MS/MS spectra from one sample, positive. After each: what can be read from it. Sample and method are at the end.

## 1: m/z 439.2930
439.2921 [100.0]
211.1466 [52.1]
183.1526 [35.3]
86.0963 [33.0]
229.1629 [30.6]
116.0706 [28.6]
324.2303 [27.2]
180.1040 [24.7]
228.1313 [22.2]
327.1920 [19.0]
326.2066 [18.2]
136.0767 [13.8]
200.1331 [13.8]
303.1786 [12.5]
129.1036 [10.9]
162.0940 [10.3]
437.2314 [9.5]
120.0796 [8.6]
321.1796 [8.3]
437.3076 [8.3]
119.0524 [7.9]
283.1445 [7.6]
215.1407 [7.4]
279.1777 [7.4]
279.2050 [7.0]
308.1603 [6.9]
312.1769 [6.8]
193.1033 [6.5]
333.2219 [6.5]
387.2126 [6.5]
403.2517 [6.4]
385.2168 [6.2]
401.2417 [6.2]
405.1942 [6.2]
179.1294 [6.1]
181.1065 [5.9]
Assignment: Likely formula C22H38N4O5 ([M+H]+, ion C22H39N4O5+). Class: Polypeptides. A better scan would help confirm this. Retention 207 s.
Peaks:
439.2921: C22H39N4O5+ precursor
333.2219: C19H29N2O3+
327.1920: C16H27N2O5+
326.2066: C16H28N3O4+
324.2303: C17H30N3O3+
308.1603: C15H22N3O4+
283.1445: C12H19N4O4+
279.2050: C11H27N4O4+
279.1777: C20H23O+
229.1629: C16H21O+
215.1407: C10H19N2O3+
211.1466: C11H19N2O2+
193.1033: C15H13+
183.1526: C10H19N2O+
180.1040: C10H14NO2+
162.0940: C10H12NO+
136.0767: C8H10NO+
129.1036: C6H13N2O+
116.0706: C5H10NO2+
86.0963: C5H12N+
Candidates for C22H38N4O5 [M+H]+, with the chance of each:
CCC(C)C(N)C(=O)N1CCCC1C(=O)NC(CC(C)C)C(=O)N1CCCC1C(=O)O (in silico): 4%
CC(C)CC(N)C(=O)N1CCCC1C(=O)NC(CC(C)C)C(=O)N1CCCC1C(=O)O (in silico): 4%
CCC(C)C(NC(=O)C1CCCN1C(=O)C(N)CC(C)C)C(=O)N1CCCC1C(=O)O (in silico): 3%
other: 89%

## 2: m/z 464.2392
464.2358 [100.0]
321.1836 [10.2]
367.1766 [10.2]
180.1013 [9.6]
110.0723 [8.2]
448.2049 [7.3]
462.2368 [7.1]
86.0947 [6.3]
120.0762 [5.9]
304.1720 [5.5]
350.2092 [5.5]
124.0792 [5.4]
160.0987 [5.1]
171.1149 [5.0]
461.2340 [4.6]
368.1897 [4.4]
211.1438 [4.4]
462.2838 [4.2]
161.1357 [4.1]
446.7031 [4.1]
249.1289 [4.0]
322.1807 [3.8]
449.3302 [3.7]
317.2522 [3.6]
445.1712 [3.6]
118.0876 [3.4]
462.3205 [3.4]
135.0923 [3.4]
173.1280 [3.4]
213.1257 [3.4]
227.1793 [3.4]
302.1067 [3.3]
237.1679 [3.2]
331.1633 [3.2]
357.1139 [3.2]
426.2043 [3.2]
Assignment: [M+Na]+ of C21H35N3O7; a weak lead is COC(=O)CCC(=O)NC(CC(C)C)C(=O)NC(C(=O)N1CCCC1C(=O)O)C(C)C or something close to it. This ion alone may not settle the call. Retention 205 s.
Peaks:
464.2358: C21H35N3NaO7+ precursor
448.2049: C20H31N3NaO7+ (CH4 lost)
331.1633: C16H24N2NaO4+
237.1679: C18H21+
173.1280: C8H17N2O2+
161.1357: C12H17+
160.0987: C7H14NO3+
120.0762: C3H10N3O2+
118.0876: C5H12NO2+
110.0723: C5H8N3+

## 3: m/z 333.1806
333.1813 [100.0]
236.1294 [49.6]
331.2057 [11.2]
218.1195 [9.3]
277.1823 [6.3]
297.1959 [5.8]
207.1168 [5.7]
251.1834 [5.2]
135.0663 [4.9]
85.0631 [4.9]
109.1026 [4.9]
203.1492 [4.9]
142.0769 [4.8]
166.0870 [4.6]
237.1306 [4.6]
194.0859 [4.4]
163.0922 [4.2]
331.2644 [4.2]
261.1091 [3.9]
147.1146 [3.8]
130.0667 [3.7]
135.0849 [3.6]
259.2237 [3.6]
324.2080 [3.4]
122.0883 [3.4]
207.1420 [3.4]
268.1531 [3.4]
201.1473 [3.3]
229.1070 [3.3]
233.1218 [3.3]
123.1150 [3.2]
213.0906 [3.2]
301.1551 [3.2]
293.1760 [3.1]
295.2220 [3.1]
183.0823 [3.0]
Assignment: Best ion formula, uncertain: C16H26N2NaO4+. A better scan would help confirm this. Retention 220 s.
Peaks:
333.1813: C16H26N2NaO4+ precursor
301.1551: C15H22N2NaO3+ (CH4O lost)
293.1760: C15H26NaO4+ (CN2 lost)
277.1823: C15H26NaO3+ (CN2O lost)
268.1531: C12H23NNaO4+ (C4H3N lost)
261.1091: C13H18NaO4+ (C3H8N2 lost)
233.1218: C14H17O3+
207.1420: C13H19O2+
183.0823: C13H11O+
135.0663: C5H11O4+
130.0667: C9H8N+
109.1026: C8H13+

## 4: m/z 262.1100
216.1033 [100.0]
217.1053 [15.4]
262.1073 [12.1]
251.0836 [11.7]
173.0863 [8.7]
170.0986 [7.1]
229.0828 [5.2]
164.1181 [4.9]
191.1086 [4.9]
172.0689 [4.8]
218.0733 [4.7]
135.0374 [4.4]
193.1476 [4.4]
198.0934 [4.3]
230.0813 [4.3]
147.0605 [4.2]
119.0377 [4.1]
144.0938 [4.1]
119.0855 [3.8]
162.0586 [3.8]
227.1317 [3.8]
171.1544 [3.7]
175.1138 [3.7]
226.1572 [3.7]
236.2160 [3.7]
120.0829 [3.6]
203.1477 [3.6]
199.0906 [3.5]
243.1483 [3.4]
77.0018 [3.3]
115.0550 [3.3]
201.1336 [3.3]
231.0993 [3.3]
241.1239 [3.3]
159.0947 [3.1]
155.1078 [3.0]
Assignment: Likely formula C14H15NO4 ([M+H]+, ion C14H16NO4+). A better scan would help confirm this. Retention 212 s.
Peaks:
262.1073: C14H16NO4+ precursor
230.0813: C13H12NO3+ (CH4O lost)
216.1033: C13H14NO2+ (CH2O2 lost)
198.0934: C13H12NO+ (CH2O2 + H2O lost)
191.1086: C12H15O2+ (C2HNO2 lost)
170.0986: C12H12N+ (C2H4O4 lost)

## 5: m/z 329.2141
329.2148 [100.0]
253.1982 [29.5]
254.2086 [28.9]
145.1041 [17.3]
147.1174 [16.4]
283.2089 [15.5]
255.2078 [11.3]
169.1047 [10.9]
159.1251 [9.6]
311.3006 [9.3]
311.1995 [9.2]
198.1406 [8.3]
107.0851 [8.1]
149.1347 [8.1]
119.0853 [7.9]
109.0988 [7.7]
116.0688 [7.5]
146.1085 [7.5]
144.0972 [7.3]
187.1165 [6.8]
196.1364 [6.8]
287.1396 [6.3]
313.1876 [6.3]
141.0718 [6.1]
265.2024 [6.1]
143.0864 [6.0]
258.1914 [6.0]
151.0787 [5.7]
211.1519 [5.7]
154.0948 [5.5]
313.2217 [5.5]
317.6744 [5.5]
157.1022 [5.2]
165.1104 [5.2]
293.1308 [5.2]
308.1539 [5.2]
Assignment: Best ion formula, uncertain: C21H29O3+. A better scan would help confirm this. Retention 221 s.

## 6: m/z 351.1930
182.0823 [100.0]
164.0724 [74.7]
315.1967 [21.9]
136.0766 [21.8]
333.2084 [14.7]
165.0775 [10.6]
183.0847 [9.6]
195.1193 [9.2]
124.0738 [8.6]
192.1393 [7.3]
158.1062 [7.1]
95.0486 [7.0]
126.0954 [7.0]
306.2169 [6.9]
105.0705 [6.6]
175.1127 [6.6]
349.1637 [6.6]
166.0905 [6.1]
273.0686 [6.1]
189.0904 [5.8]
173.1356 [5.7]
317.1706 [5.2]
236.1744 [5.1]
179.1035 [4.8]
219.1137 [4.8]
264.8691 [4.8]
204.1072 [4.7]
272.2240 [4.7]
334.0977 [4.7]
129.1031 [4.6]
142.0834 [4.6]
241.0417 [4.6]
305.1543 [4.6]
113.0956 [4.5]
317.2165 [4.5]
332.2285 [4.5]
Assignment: Likely formula C18H26N2O5 ([M+H]+, ion C18H27N2O5+). A better scan would help confirm this. Retention 213 s.
Peaks:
305.1543: C16H21N2O4+ (C2H6O lost)
219.1137: C12H15N2O2+
195.1193: C15H15+
192.1393: C12H18NO+
182.0823: C9H12NO3+
179.1035: C6H15N2O4+
175.1127: C12H15O+
173.1356: C13H17+
164.0724: C9H10NO2+
136.0766: C8H10NO+
129.1031: C6H13N2O+
113.0956: C7H13O+
105.0705: C8H9+
95.0486: C6H7O+

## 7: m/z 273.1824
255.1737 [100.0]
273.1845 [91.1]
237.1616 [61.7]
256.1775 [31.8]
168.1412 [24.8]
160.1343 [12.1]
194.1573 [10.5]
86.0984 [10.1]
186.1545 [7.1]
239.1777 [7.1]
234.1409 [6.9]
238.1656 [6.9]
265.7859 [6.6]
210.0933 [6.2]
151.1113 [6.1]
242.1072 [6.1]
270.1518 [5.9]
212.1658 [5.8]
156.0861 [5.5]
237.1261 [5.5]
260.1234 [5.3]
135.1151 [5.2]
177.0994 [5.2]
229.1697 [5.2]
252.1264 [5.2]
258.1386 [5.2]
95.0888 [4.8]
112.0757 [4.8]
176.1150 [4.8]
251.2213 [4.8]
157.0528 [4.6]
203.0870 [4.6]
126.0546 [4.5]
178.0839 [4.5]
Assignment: Best ion formula, uncertain: C13H25N2O4+. A better scan would help confirm this. Retention 213 s.
Peaks:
273.1845: C13H25N2O4+ precursor
255.1737: C13H23N2O3+ (H2O lost)
237.1616: C13H21N2O2+ (2 H2O lost)
212.1658: C12H22NO2+ (CH3NO2 lost)
194.1573: C12H20NO+ (CH5NO3 lost)
168.1412: C10H18NO+
160.1343: C8H18NO2+
151.1113: C10H15O+
135.1151: C5H15N2O2+
126.0546: C6H8NO2+
112.0757: C6H10NO+
86.0984: C5H12N+

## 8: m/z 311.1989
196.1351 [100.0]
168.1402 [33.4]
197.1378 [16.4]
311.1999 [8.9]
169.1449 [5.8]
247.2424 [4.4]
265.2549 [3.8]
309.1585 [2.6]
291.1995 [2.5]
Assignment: Likely formula C16H26N2O4 ([M+H]+, ion C16H27N2O4+). Retention 214 s.
Peaks:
311.1999: C16H27N2O4+ precursor
196.1351: C11H18NO2+
168.1402: C10H18NO+
Candidates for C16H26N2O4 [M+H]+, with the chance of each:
CC(C)(C)CC(=O)N1CCCC1C(=O)N1CCC(C(=O)O)C1: 13%
CCCCCC(=O)N1CCCC1C(=O)N1CCCC1C(=O)O (in silico): 6%
other: 81%

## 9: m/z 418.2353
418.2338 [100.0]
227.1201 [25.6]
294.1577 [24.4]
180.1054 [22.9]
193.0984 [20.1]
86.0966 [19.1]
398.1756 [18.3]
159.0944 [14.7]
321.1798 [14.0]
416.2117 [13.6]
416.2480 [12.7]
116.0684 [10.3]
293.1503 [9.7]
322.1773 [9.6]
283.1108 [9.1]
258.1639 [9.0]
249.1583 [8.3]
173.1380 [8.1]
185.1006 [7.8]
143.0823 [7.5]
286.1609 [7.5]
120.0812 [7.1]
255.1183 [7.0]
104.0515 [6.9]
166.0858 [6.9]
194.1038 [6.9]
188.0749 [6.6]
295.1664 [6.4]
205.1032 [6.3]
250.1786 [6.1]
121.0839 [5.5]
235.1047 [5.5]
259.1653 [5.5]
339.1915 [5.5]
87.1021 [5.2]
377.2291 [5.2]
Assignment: Best ion formula, uncertain: C22H32N3O5+. This ion alone may not settle the call. Retention 209 s.
Peaks:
418.2338: C22H32N3O5+ precursor
339.1915: C17H27N2O5+ (C5H5N lost)
322.1773: C16H24N3O4+ (C6H8O lost)
321.1798: C17H25N2O4+ (C5H7NO lost)
295.1664: C15H23N2O4+
293.1503: C15H21N2O4+
286.1609: C21H20N+
259.1653: C12H23N2O4+
258.1639: C15H20N3O+
255.1183: C20H15+
250.1786: C10H24N3O4+
227.1201: C14H15N2O+
205.1032: C16H13+
193.0984: C10H13N2O2+
180.1054: C10H14NO2+
159.0944: C10H11N2+
143.0823: C6H11N2O2+
120.0812: C8H10N+
104.0515: C7H6N+
86.0966: C5H12N+

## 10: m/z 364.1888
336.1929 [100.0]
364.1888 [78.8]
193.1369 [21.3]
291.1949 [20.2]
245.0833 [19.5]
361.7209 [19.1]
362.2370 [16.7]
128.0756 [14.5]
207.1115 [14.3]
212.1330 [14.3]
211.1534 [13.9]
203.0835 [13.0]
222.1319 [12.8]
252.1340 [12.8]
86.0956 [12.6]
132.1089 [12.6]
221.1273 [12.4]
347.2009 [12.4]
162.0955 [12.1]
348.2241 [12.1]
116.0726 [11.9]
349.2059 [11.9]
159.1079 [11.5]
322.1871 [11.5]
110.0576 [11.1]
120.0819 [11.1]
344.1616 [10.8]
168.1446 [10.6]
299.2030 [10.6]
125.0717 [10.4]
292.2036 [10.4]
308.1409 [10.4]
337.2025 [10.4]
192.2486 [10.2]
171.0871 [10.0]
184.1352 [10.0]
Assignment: Best ion formula, uncertain: C18H26N3O5+. A better scan would help confirm this. Retention 216 s.
Peaks:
364.1888: C18H26N3O5+ precursor
336.1929: C17H26N3O4+ (CO lost)
292.2036: C16H26N3O2+ (C2O3 lost)
252.1340: C12H18N3O3+
245.0833: C14H13O4+
222.1319: C16H16N+
203.0835: C11H11N2O2+
193.1369: C11H17N2O+
184.1352: C10H18NO2+
125.0717: C6H9N2O+
120.0819: C8H10N+
116.0726: C5H10NO2+
86.0956: C5H12N+

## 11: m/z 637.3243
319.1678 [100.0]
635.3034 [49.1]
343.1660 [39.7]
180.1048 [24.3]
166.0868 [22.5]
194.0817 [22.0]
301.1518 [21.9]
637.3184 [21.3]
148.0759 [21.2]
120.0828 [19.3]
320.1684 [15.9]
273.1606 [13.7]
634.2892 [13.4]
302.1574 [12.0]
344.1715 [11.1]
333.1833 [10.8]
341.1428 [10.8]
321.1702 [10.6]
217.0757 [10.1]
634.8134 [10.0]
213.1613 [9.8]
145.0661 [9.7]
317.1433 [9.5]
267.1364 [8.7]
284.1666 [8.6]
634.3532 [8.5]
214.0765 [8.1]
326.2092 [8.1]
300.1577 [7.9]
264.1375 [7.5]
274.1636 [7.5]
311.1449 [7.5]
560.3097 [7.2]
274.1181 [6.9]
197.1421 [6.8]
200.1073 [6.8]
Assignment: Likely formula C17H22N2O4 ([2M+H]+, ion C34H45N4O8+). This ion alone may not settle the call. Retention 217 s.
Peaks:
326.2092: C16H28N3O4+
319.1678: C17H23N2O4+
301.1518: C12H21N4O5+
300.1577: C13H22N3O5+
284.1666: C18H22NO2+
274.1636: C20H20N+
267.1364: C13H19N2O4+
213.1613: C11H21N2O2+
197.1421: C9H17N4O+
194.0817: C10H12NO3+
180.1048: C10H14NO2+
166.0868: C9H12NO2+
148.0759: C9H10NO+
145.0661: C10H9O+
120.0828: C8H10N+

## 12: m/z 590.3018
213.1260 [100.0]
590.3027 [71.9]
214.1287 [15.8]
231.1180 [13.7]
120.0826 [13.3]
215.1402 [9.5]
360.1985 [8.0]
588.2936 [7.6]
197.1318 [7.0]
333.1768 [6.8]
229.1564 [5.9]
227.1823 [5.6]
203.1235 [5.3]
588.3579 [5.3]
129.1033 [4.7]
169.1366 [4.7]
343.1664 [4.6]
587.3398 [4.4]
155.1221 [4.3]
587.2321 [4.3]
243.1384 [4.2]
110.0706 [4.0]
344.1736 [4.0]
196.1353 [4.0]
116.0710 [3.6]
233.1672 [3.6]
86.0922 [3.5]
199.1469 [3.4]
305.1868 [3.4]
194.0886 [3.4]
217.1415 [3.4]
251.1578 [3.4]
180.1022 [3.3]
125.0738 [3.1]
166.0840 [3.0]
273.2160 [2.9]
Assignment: Likely formula C29H43N5O6S ([M+H]+, ion C29H44N5O6S+). A better scan would help confirm this. Retention 218 s.
Peaks:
590.3027: C29H44N5O6S+ precursor
229.1564: C11H21N2O3+
215.1402: C10H19N2O3+
213.1260: C10H17N2O3+
203.1235: C9H19N2OS+
169.1366: C9H17N2O+
129.1033: C6H13N2O+
120.0826: C8H10N+
110.0706: C5H8N3+
Candidates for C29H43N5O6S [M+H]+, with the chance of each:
CSCCC(NC(=O)C(N)C(C)C)C(=O)NC(Cc1ccccc1)C(=O)N1CCCC1C(=O)N1CCCC1C(=O)O (in silico): 16%
other: 84%

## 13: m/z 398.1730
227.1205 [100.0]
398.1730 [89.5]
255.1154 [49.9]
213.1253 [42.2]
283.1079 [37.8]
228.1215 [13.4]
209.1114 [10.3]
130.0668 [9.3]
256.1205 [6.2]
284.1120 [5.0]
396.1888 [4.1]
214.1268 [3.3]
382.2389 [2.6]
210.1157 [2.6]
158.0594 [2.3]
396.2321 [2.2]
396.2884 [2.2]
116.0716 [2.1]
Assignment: Likely formula C21H23N3O5 ([M+H]+, ion C21H24N3O5+). Retention 210 s.
Peaks:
398.1730: C21H24N3O5+ precursor
283.1079: C16H15N2O3+
255.1154: C15H15N2O2+
227.1205: C14H15N2O+
213.1253: C10H17N2O3+
209.1114: C14H13N2+
130.0668: C9H8N+
Candidates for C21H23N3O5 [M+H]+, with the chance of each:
O=C(Cc1c[nH]c2ccccc12)C(=O)N1CCCC1C(=O)N1CCCC1C(=O)O (in silico): 21%
other: 79%

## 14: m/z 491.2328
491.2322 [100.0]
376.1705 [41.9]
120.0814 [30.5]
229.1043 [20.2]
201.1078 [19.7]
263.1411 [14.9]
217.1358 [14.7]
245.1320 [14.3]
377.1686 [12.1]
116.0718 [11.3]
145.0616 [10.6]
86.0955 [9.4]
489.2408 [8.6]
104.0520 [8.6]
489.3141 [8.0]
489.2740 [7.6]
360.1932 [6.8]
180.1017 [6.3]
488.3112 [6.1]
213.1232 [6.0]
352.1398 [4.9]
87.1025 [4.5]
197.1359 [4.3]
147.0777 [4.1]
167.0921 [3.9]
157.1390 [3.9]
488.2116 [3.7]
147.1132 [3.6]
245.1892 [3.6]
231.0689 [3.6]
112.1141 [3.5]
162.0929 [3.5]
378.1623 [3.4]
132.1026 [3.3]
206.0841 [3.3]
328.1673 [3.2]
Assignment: Likely formula C24H34N4O5S ([M+H]+, ion C24H35N4O5S+). Class: Polypeptides. Retention 203 s.
Peaks:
491.2322: C24H35N4O5S+ precursor
360.1932: C19H26N3O4+
352.1398: C21H22NO2S+
328.1673: C18H22N3O3+
263.1411: C14H19N2O3+
217.1358: C13H17N2O+
201.1078: C9H17N2OS+
162.0929: C10H12NO+
147.1132: C6H15N2O2+
147.0777: C5H11N2O3+
145.0616: C5H9N2O3+
132.1026: C6H14NO2+
120.0814: C8H10N+
116.0718: C5H10NO2+
112.1141: C7H14N+
86.0955: C5H12N+
Candidates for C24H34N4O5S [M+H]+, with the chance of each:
CSCCC(N)C(=O)N1CCCC1C(=O)NC(Cc1ccccc1)C(=O)N1CCCC1C(=O)O (in silico): 22%
other: 78%

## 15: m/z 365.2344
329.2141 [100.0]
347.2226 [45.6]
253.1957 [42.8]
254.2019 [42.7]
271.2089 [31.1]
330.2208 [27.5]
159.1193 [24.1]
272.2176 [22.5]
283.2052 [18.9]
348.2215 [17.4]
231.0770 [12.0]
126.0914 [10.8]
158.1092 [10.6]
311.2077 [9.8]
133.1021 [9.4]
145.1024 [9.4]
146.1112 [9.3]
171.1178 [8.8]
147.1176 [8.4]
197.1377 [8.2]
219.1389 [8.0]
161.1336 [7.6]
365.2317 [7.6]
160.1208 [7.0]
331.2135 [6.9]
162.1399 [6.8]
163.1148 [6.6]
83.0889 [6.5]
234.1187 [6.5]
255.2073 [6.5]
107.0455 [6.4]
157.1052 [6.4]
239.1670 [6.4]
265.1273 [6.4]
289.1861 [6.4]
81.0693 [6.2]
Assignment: Best ion formula, uncertain: C21H33O5+. Retention 220 s.
Peaks:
365.2317: C21H33O5+ precursor
347.2226: C21H31O4+ (H2O lost)
329.2141: C21H29O3+ (2 H2O lost)
283.2052: C20H27O+ (CH6O4 lost)
271.2089: C19H27O+ (C2H6O4 lost)
253.1957: C19H25+
239.1670: C14H23O3+
219.1389: C14H19O2+
171.1178: C13H15+
163.1148: C11H15O+
161.1336: C12H17+
159.1193: C12H15+
147.1176: C11H15+
145.1024: C11H13+
133.1021: C10H13+
81.0693: C6H9+
Candidates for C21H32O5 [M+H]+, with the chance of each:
Tetrahydrocortisone, CC12CCC(O)CC1CCC1C2C(=O)CC2(C)C1CCC2(O)C(=O)CO: 11%
Tetrahydroaldosterone, CC12CCC(O)CC1CCC1C2C2CC3(C(O)O2)C(C(=O)CO)CCC13: 9%
other: 80%

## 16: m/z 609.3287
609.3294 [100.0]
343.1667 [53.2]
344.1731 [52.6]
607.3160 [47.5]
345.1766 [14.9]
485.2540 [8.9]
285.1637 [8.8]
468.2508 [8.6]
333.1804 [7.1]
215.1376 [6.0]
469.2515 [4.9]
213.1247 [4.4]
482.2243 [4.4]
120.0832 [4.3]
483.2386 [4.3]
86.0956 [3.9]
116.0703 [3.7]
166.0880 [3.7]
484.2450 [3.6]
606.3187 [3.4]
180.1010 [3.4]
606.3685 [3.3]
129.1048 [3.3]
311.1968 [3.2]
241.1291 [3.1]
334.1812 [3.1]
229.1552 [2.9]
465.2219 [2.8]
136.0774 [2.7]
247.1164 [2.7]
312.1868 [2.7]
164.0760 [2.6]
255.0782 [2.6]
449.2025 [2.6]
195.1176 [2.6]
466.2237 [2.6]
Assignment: Likely formula C33H44N4O7 ([M+H]+, ion C33H45N4O7+). A better scan would help confirm this. Retention 213 s.
Peaks:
609.3294: C33H45N4O7+ precursor
485.2540: C28H37O7+
484.2450: C26H34N3O6+
483.2386: C28H35O7+
482.2243: C27H32NO7+
468.2508: C26H34N3O5+
466.2237: C27H32NO6+
344.1731: C16H26NO7+
255.0782: C14H11N2O3+
247.1164: C18H15O+
229.1552: C11H21N2O3+
213.1247: C10H17N2O3+
195.1176: C15H15+
166.0880: C9H12NO2+
136.0774: C8H10NO+
129.1048: C6H13N2O+
120.0832: C8H10N+
86.0956: C5H12N+

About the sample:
Organism or sample type: Mus musculus
Acquired on: maXis
Study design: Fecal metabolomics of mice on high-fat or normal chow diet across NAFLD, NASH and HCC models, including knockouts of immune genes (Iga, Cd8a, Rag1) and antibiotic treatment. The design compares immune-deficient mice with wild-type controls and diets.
Time: 11 months
Extract: ethanol-water (9:1)
Method: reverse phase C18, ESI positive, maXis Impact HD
Antibiotics: none
Treatment: high-fat diet
Material: feces
Strain: C57Bl/6
Health: NASH, HCC, CD8KO
Genotype: Cd8a knockout
Dataset: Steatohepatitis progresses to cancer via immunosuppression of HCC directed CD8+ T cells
